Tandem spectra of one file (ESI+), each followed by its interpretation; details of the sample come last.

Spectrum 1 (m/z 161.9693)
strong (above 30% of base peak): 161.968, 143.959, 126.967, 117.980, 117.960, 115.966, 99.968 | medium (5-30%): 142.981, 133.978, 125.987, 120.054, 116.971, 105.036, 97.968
Losses from the precursor: H2O to 143.959, CO2 to 117.980. No formula scored well. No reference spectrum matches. RT = 599 s

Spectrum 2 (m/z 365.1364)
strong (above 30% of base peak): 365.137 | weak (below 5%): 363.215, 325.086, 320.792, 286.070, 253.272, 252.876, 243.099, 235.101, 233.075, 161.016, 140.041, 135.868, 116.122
Best ion formula, uncertain: C20H22NaO5+. Another ion of the same compound would help confirm this. RT = 565 s

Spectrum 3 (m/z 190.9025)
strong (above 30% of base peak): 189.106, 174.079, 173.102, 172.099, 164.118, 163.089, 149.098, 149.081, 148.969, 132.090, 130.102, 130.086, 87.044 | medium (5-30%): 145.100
No formula scored well. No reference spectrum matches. RT = 581 s

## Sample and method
Organism or sample type: Homo sapiens
Instrument: maXis (Bruker Daltonics maXis series)
Preparation in this study: Stool swab extraction in 96-well plates; C18 reversed-phase LC-MS/MS, positive mode, maXis QTOF.
Run details: material: human stool
Title: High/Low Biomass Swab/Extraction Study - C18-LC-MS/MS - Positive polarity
